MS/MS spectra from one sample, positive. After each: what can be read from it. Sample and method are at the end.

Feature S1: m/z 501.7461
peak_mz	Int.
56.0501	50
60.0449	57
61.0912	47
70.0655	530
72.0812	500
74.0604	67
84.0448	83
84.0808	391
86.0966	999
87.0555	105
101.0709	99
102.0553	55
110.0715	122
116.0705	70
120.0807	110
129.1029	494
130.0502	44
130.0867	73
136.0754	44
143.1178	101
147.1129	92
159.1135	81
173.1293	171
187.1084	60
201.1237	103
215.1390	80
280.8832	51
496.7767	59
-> Low-mass fragments fit 159.1135 C7H15N2O2+, 147.1129 C6H15N2O2+, 130.0867 C6H12NO2+, 120.0807 C8H10N+, 116.0705 C5H10NO2+, 110.0715 C5H8N3+, 102.0553 C4H8NO2+, 101.0709 C4H9N2O+, 87.0555 C3H7N2O+, 86.0966 C5H12N+, 84.0808 C5H10N+, 84.0448 C4H6NO+, 74.0604 C3H8NO+, 72.0812 C4H10N+, 70.0655 C4H8N+, 60.0449 C2H6NO+. No confident formula. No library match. Observed at 129 s.

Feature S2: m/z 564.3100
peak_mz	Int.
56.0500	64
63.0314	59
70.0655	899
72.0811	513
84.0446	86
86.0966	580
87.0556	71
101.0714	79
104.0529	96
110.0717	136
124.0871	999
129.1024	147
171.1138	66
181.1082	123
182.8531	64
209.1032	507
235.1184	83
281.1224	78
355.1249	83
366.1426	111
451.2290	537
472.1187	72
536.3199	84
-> Low-mass fragments fit 124.0871 C6H10N3+, 101.0714 C4H9N2O+, 87.0556 C3H7N2O+, 86.0966 C5H12N+, 84.0446 C4H6NO+, 72.0811 C4H10N+, 70.0655 C4H8N+, 56.0500 C3H6N+. No confident formula. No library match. Observed at 133 s.

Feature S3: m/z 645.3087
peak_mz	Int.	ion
50.0562	44
70.0655	999	C4H8N+
72.0810	109	C4H10N+
77.9282	47
80.8716	41
84.0445	235	C4H6NO+
84.0812	70	C5H10N+
86.0966	436	C5H12N+
102.0551	201	C4H8NO2+
110.0715	63	C5H8N3+
129.1025	112
130.0511	58	C5H8NO3+
173.0926	100	C7H13N2O3+
185.0928	60	C8H13N2O3+
195.0774	115	C9H11N2O3+
215.1394	597	C10H19N2O3+
229.1188	51	C10H17N2O4+
342.1313	199
413.1657	76
-> C27H45N6O12+; most likely C27H44N6O12 as [M+H]+. No structure assigned. Observed at 135 s.

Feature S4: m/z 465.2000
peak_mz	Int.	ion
56.0499	38
60.0448	146	C2H6NO+
70.0655	898	C4H8N+
72.0812	354	C4H10N+
74.0604	110	C3H8NO+
84.0445	255	C4H6NO+
84.0811	340	C5H10N+
86.0966	999	C5H12N+
87.0554	186	C3H7N2O+
88.0395	115	C3H6NO2+
101.0711	53	C4H9N2O+
104.0532	130
110.0716	269
116.0711	44	C5H10NO2+
120.0810	242	C8H10N+
128.1074	36
129.0658	40
129.1024	364
130.0500	61	C5H8NO3+
130.0865	128	C6H12NO2+
133.0319	39
136.0758	127	C8H10NO+
147.1127	42	C6H15N2O2+
150.0587	207
157.1341	39
171.0767	51	C7H11N2O3+
173.1287	879	C8H17N2O2+
185.0931	41
201.1239	303	C9H17N2O3+
203.1030	34
215.1395	40
219.0814	41	C16H11O+
229.1543	43	C11H21N2O3+
247.0743	60	C15H12NaO2+
265.0861	250	C17H13O3+
316.1508	52
-> C24H30N2NaO6+; most likely C24H30N2O6 as [M+Na]+. No structure assigned. Class: Cinnamic acids and derivatives. Another ion of the same compound would help confirm this. Observed at 139 s.

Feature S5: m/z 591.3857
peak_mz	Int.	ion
56.0502	62	C3H6N+
60.0448	77	C2H6NO+
69.0702	46	C5H9+
70.0655	943	C4H8N+
72.0811	599	C4H10N+
74.0603	88	C3H8NO+
84.0446	424	C4H6NO+
84.0811	386	C5H10N+
86.0966	999	C5H12N+
88.0394	58	C3H6NO2+
98.0603	64	C5H8NO+
101.0711	398	C4H9N2O+
102.0551	86	C4H8NO2+
110.0715	535	C5H8N3+
116.0705	56	C5H10NO2+
118.0868	47	C5H12NO2+
120.0811	376	C8H10N+
129.1026	313
130.0863	52	C6H12NO2+
133.0614	47	C4H9N2O3+
136.0762	85	C8H10NO+
168.8206	48
169.1339	63	C9H17N2O+
173.1268	66
175.2139	46
185.1654	54	C10H21N2O+
189.1697	56
201.1232	69	C9H17N2O3+
203.1031	93	C8H15N2O4+
233.1640	50
278.9244	49
366.2398	110
408.9160	52
463.2886	427	C22H40N4NaO5+
484.6959	57
591.3876	578	precursor
-> C28H52N6NaO6+; most likely C28H52N6O6 as [M+Na]+. No structure assigned. Another ion of the same compound would help confirm this. Observed at 145 s.

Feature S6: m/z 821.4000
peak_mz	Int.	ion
70.0654	747	C4H8N+
72.0811	116	C4H10N+
84.0446	106	C4H6NO+
84.0810	104	C5H10N+
86.0967	999	C5H12N+
91.0743	56
106.0501	80	C3H8NO3+
110.0715	119	C5H8N3+
120.0811	602	C8H10N+
129.1021	109
136.0753	92	C8H10NO+
195.0784	65
203.1030	376	C8H15N2O4+
213.0877	291
233.1270	59	C9H13N8+
233.1654	94	C14H21N2O+
311.1458	69
313.1516	83
326.1714	101
334.3300	61	C15H40N7O+
634.5405	74
-> C37H57N8O13+; most likely C37H56N8O13 as [M+H]+. No structure assigned. Observed at 175 s.
Candidates for C37H56N8O13 [M+H]+, with the chance of each: CC(C)CC(NC(=O)C(NC(=O)C(N)CCC(=O)O)C(C)O)C(=O)NC(Cc1ccccc1)C(=O)NC(CCC(N)=O)C(=O)N1CCCC1C(=O)NC(CO)C(=O)O (in silico) (0.10) | other (0.90)

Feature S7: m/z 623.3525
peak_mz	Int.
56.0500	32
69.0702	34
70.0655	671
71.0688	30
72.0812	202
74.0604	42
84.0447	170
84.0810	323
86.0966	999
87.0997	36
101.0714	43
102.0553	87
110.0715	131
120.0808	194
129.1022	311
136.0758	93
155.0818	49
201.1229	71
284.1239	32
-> Low-mass fragments fit 136.0758 C8H10NO+, 120.0808 C8H10N+, 110.0715 C5H8N3+, 102.0553 C4H8NO2+, 86.0966 C5H12N+, 84.0810 C5H10N+, 84.0447 C4H6NO+, 72.0812 C4H10N+, 70.0655 C4H8N+. No confident formula. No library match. Observed at 215 s.

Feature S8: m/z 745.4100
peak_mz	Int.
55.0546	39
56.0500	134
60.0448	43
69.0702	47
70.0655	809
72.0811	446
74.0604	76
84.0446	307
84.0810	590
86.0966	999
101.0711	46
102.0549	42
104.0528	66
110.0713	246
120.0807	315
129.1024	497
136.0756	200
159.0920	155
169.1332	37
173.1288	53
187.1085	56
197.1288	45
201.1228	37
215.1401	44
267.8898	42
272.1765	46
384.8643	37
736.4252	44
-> Low-mass fragments fit 173.1288 C8H17N2O2+, 159.0920 C10H11N2+, 120.0807 C8H10N+, 110.0713 C5H8N3+, 86.0966 C5H12N+, 84.0810 C5H10N+, 84.0446 C4H6NO+, 74.0604 C3H8NO+, 72.0811 C4H10N+, 70.0655 C4H8N+, 56.0500 C3H6N+. No confident formula. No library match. Observed at 229 s.

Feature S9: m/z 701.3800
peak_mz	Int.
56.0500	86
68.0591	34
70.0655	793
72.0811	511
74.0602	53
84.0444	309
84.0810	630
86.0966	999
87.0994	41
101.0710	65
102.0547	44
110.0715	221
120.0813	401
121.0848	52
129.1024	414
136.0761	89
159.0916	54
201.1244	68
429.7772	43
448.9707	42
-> Low-mass fragments fit 159.0916 C10H11N2+, 136.0761 C8H10NO+, 120.0813 C8H10N+, 110.0715 C5H8N3+, 101.0710 C4H9N2O+, 86.0966 C5H12N+, 84.0810 C5H10N+, 84.0444 C4H6NO+, 74.0602 C3H8NO+, 72.0811 C4H10N+, 70.0655 C4H8N+, 56.0500 C3H6N+. No confident formula. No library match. Observed at 239 s.

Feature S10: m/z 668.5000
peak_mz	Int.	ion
55.0548	54	C4H7+
56.0501	245	C3H6N+
60.0449	145	C2H6NO+
61.0111	43
69.0703	34
70.0656	594	C4H8N+
72.0812	724	C4H10N+
83.0608	30
84.0447	237	C4H6NO+
84.0810	999	C5H10N+
85.0843	32
86.0967	913	C5H12N+
87.0555	161	C3H7N2O+
91.0542	50	C7H7+
93.0447	30
101.0713	54	C4H9N2O+
102.0552	35
104.0530	157
110.0715	513	C5H8N3+
120.0812	548	C8H10N+
129.1025	757
130.0510	30
136.0759	405	C8H10NO+
141.1025	30
143.1181	43	C7H15N2O+
225.1048	33
-> Best ion formula, uncertain: C40H66N3O5+. Observed at 267 s.

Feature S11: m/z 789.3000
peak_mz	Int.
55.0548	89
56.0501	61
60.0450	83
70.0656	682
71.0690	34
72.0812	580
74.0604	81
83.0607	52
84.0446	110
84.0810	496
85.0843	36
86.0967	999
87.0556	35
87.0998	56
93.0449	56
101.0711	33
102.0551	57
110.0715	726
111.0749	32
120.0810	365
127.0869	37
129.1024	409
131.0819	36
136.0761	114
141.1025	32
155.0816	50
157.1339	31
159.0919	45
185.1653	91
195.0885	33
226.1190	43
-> Low-mass fragments fit 155.0816 C7H11N2O2+, 136.0761 C8H10NO+, 120.0810 C8H10N+, 110.0715 C5H8N3+, 102.0551 C4H8NO2+, 93.0449 C5H5N2+, 86.0967 C5H12N+, 84.0810 C5H10N+, 84.0446 C4H6NO+, 83.0607 C4H7N2+, 74.0604 C3H8NO+, 72.0812 C4H10N+, 70.0656 C4H8N+, 60.0450 C2H6NO+, 56.0501 C3H6N+, 55.0548 C4H7+. No confident formula. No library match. Observed at 268 s.

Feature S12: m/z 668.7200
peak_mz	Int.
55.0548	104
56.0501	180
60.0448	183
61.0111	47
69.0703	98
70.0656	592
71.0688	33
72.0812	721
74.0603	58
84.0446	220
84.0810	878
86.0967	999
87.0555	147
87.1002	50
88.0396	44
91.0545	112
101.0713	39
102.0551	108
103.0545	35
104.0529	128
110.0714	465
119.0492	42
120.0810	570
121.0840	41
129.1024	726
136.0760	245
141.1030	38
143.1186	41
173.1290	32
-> Low-mass fragments fit 136.0760 C8H10NO+, 120.0810 C8H10N+, 110.0714 C5H8N3+, 102.0551 C4H8NO2+, 91.0545 C7H7+, 87.0555 C3H7N2O+, 86.0967 C5H12N+, 84.0810 C5H10N+, 84.0446 C4H6NO+, 74.0603 C3H8NO+, 72.0812 C4H10N+, 70.0656 C4H8N+, 69.0703 C5H9+, 60.0448 C2H6NO+, 56.0501 C3H6N+, 55.0548 C4H7+. No confident formula. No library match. Observed at 268 s.

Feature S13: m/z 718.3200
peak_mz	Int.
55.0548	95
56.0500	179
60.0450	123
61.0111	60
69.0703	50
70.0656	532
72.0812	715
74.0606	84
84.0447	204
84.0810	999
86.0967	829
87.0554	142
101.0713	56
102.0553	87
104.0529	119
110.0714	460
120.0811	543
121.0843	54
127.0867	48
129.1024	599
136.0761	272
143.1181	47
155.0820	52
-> Low-mass fragments fit 155.0820 C7H11N2O2+, 136.0761 C8H10NO+, 120.0811 C8H10N+, 110.0714 C5H8N3+, 102.0553 C4H8NO2+, 101.0713 C4H9N2O+, 87.0554 C3H7N2O+, 86.0967 C5H12N+, 84.0810 C5H10N+, 84.0447 C4H6NO+, 74.0606 C3H8NO+, 72.0812 C4H10N+, 70.0656 C4H8N+, 69.0703 C5H9+, 60.0450 C2H6NO+, 56.0500 C3H6N+, 55.0548 C4H7+. No confident formula. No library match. Observed at 273 s.

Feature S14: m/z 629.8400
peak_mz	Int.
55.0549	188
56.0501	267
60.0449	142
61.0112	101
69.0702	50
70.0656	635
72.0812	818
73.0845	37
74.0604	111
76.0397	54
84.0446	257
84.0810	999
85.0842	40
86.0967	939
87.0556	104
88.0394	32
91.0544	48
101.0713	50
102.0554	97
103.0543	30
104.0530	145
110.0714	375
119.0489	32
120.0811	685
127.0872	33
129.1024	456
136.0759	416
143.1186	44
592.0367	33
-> Low-mass fragments fit 136.0759 C8H10NO+, 120.0811 C8H10N+, 110.0714 C5H8N3+, 102.0554 C4H8NO2+, 87.0556 C3H7N2O+, 86.0967 C5H12N+, 84.0810 C5H10N+, 84.0446 C4H6NO+, 76.0397 C2H6NO2+, 74.0604 C3H8NO+, 72.0812 C4H10N+, 70.0656 C4H8N+, 60.0449 C2H6NO+, 56.0501 C3H6N+, 55.0549 C4H7+. No confident formula. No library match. Observed at 274 s.

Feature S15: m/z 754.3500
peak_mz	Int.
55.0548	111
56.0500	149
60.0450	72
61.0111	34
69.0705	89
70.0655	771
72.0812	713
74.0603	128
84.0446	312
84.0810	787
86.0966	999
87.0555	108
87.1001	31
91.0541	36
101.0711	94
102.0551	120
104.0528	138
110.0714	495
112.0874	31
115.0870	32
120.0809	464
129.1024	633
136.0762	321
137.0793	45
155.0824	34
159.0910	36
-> Low-mass fragments fit 136.0762 C8H10NO+, 120.0809 C8H10N+, 110.0714 C5H8N3+, 102.0551 C4H8NO2+, 101.0711 C4H9N2O+, 87.0555 C3H7N2O+, 86.0966 C5H12N+, 84.0810 C5H10N+, 84.0446 C4H6NO+, 74.0603 C3H8NO+, 72.0812 C4H10N+, 70.0655 C4H8N+, 69.0705 C5H9+, 60.0450 C2H6NO+, 56.0500 C3H6N+, 55.0548 C4H7+. No confident formula. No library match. Observed at 275 s.

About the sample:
Organism: Mus musculus
Mass spectrometer: Q Exactive
Preparation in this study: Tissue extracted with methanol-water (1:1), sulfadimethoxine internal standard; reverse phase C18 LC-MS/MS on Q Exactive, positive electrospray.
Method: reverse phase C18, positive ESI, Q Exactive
Extract: methanol-water (1:1)
Material: ileum
Title: ABX 3D Mouse Plates 1-16
MassIVE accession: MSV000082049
